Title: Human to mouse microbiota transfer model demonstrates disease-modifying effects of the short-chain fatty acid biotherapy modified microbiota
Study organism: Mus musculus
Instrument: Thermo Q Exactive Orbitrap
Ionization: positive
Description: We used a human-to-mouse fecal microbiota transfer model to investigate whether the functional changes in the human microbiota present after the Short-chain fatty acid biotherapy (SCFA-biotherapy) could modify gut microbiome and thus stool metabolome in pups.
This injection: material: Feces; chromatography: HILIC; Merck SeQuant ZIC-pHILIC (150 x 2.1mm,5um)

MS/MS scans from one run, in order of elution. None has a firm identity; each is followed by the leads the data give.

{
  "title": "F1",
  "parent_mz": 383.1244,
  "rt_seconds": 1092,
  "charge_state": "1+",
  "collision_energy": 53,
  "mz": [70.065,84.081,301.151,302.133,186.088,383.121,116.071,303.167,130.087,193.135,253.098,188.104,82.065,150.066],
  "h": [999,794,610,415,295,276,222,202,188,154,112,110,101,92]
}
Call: Precursor loses SO3 to 303.167. Fragments with one fitting formula: 130.087 C6H12NO2+, 116.071 C5H10NO2+, 84.081 C5H10N+, 82.065 C5H8N+, 70.065 C4H8N+.

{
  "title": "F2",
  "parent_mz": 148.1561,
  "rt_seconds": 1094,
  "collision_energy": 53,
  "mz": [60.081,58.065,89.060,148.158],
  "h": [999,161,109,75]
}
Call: Best ion formula, uncertain: C5H18N5+. Estimated probability 0.62. The spectrum may be mixed.
Candidates for C5H17N5 [M+H]+, with the chance of each: 1-[2-[2-(ethylamino)hydrazinyl]hydrazinyl]propane, CCCNNNNNCC, p=0.26; N-amino-2-hydrazinyl-N-(propylamino)ethanamine, CCCNN(N)CCNN, p=0.04; something else, p=0.70
Peaks: 58.065: C3H8N+; 60.081: C3H10N+

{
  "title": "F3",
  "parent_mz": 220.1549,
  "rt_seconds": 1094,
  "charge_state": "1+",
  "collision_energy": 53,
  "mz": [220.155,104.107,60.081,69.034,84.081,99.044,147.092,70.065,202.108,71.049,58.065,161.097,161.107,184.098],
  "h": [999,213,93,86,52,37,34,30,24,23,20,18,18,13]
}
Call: Likely formula C10H22NO4 ([M]+, ion C10H22NO4+). Estimated probability 0.83.
Peaks: 58.065: C3H8N+; 60.081: C3H10N+; 69.034: C4H5O+; 70.065: C4H8N+; 71.049: C4H7O+; 84.081: C5H10N+; 99.044: C5H7O2+; 104.107: C5H14NO+; 220.155: C10H22NO4+ (precursor)

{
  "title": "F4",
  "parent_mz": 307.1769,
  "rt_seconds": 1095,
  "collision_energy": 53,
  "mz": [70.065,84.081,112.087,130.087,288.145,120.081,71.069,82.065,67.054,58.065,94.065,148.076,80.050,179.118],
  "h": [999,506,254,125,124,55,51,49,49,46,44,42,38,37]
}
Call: Best ion formula, uncertain: C15H23N4O3+. Estimated probability 0.59. The spectrum may be mixed.
Peaks: 58.065: C3H8N+; 67.054: C5H7+; 70.065: C4H8N+; 82.065: C5H8N+; 84.081: C5H10N+; 94.065: C6H8N+; 112.087: C5H10N3+; 120.081: C8H10N+; 130.087: C6H12NO2+; 148.076: C9H10NO+

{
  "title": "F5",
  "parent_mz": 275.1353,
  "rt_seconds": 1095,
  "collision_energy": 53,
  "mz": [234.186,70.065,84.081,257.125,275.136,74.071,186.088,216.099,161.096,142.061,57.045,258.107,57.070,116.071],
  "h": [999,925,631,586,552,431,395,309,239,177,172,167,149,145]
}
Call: Precursor loses H2O to 257.125. Fragments with one fitting formula: 142.061 C5H8N3O2+, 116.071 C5H10NO2+, 84.081 C5H10N+, 74.071 C2H8N3+, 70.065 C4H8N+, 57.070 C4H9+, 57.045 C2H5N2+.

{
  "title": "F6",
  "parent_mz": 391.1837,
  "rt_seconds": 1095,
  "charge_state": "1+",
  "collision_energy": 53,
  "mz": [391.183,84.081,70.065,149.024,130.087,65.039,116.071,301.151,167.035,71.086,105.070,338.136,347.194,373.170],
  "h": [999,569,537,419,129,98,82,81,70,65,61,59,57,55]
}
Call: Tentative formulas, best first: C21H25F2N2O3+, score 0.74. The first would be C21H24F2N2O3 as [M+H]+. Assuming C21H25F2N2O3+: main product ions: 347.194 C20H25F2N2O+, 338.136 C21H18F2NO+, 301.151 C18H19F2N2+, 149.024 C8H5O3+, 130.087 C6H12NO2+, 116.071 C5H10NO2+, 105.070 C8H9+, 84.081 C5H10N+, 71.086 C5H11+, 70.065 C4H8N+, 65.039 C5H5+. Precursor loses CO2 to 347.194.

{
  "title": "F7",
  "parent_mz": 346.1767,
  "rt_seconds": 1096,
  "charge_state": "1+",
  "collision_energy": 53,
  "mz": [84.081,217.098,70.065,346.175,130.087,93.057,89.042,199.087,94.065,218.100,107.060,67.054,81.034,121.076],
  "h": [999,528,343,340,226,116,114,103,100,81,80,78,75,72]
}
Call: Tentative formulas, best first: C18H24N3O4+, score 0.76. The first would be C18H23N3O4 as [M+H]+. Assuming C18H24N3O4+: peaks explained: 217.098 C12H13N2O2+, 199.087 C12H11N2O+, 130.087 C6H12NO2+, 121.076 C7H9N2+, 107.060 C6H7N2+, 94.065 C6H8N+, 84.081 C5H10N+, 81.034 C5H5O+, 70.065 C4H8N+, 67.054 C5H7+.

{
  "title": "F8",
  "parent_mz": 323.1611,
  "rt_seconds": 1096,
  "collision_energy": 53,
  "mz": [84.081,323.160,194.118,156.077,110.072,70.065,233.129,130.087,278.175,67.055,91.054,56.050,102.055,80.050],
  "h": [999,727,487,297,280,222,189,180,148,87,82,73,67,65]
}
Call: Precursor loses C5H7NO3 to 194.118. Fragments with one fitting formula: 156.077 C6H10N3O2+, 130.087 C6H12NO2+, 110.072 C5H8N3+, 102.055 C4H8NO2+, 91.054 C7H7+, 84.081 C5H10N+, 80.050 C5H6N+, 70.065 C4H8N+, 67.055 C5H7+, 56.050 C3H6N+. The spectrum may be mixed.

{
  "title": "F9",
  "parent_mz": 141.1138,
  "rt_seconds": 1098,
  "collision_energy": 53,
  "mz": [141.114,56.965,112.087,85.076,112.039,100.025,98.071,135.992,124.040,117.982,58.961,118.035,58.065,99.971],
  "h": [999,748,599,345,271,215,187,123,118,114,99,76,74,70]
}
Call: Likely formula C6H12N4 ([M+H]+, ion C6H13N4+).

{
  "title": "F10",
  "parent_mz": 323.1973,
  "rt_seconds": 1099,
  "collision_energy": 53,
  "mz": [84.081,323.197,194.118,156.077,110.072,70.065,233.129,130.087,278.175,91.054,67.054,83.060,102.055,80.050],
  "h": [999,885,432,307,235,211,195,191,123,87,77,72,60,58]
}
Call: Best ion formula, uncertain: C17H27N2O4+. This spectrum alone may not be enough to confirm it. Estimated probability 0.79. The spectrum may be mixed.
Peaks: 67.054: C5H7+; 70.065: C4H8N+; 80.050: C5H6N+; 83.060: C4H7N2+; 84.081: C5H10N+; 91.054: C7H7+; 102.055: C4H8NO2+; 130.087: C6H12NO2+; 194.118: C11H16NO2+; 233.129: C13H17N2O2+; 278.175: C16H24NO3+; 323.197: C17H27N2O4+ (precursor)

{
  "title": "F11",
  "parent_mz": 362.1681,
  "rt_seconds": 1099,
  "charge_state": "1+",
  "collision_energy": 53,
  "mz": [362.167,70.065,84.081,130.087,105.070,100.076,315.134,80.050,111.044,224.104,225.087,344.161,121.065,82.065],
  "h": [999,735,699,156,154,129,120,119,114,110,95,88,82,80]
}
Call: Best ion formula, uncertain: C16H25N3NaO5+. This ion alone may not settle the call. Estimated probability 0.55.
Peaks: 70.065: C4H8N+; 80.050: C5H6N+; 82.065: C5H8N+; 84.081: C5H10N+; 100.076: C5H10NO+; 105.070: C8H9+; 111.044: C6H7O2+; 121.065: C8H9O+; 130.087: C6H12NO2+; 224.104: C10H14N3O3+; 225.087: C10H13N2O4+; 362.167: C16H25N3NaO5+ (precursor)

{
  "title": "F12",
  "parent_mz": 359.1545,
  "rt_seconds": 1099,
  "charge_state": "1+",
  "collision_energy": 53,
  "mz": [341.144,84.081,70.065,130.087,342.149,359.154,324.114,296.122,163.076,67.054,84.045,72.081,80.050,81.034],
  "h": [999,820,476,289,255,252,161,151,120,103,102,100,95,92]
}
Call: Precursor loses H2O to 341.144. Fragments with one fitting formula: 130.087 C6H12NO2+, 84.081 C5H10N+, 84.045 C4H6NO+, 81.034 C5H5O+, 80.050 C5H6N+, 72.081 C4H10N+, 70.065 C4H8N+, 67.054 C5H7+.

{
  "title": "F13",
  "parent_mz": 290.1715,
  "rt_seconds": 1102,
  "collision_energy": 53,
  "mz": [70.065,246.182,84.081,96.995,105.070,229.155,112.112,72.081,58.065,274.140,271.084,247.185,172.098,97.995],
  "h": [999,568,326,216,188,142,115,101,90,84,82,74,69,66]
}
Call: Tentative formulas, best first: C12H24N3O5+, score 0.56. The first would be C12H23N3O5 as [M+H]+. Assuming C12H24N3O5+: assigned ions: 274.140 C11H20N3O5+, 246.182 C11H24N3O3+, 229.155 C11H21N2O3+, 172.098 C8H14NO3+, 112.112 C7H14N+, 105.070 C8H9+, 84.081 C5H10N+, 72.081 C4H10N+, 70.065 C4H8N+, 58.065 C3H8N+. Precursor loses CO2 to 246.182.

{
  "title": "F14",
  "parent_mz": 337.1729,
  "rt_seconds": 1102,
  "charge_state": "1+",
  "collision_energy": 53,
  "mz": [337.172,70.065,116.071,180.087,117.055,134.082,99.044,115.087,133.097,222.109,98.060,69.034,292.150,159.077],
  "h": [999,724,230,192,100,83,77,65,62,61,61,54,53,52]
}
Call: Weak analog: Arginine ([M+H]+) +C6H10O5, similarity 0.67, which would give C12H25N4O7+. Tentative formulas, best first: C12H25N4O7+, score 0.75. The first would be C12H24N4O7 as [M+H]+. Assuming C12H25N4O7+: main product ions: 292.150 C11H22N3O6+, 222.109 C7H16N3O5+, 180.087 C6H14NO5+, 159.077 C6H11N2O3+, 134.082 C5H12NO3+, 133.097 C5H13N2O2+, 117.055 C5H9O3+, 116.071 C5H10NO2+, 115.087 C5H11N2O+, 99.044 C5H7O2+, 98.060 C5H8NO+, 70.065 C4H8N+, 69.034 C4H5O+.

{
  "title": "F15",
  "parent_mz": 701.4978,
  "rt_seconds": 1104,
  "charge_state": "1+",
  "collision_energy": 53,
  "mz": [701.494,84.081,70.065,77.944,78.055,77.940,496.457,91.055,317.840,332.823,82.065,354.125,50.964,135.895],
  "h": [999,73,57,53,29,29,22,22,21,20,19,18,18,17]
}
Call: Fragments with one fitting formula: 91.055 C7H7+, 84.081 C5H10N+, 82.065 C5H8N+, 78.055 C2H8NO2+, 70.065 C4H8N+.
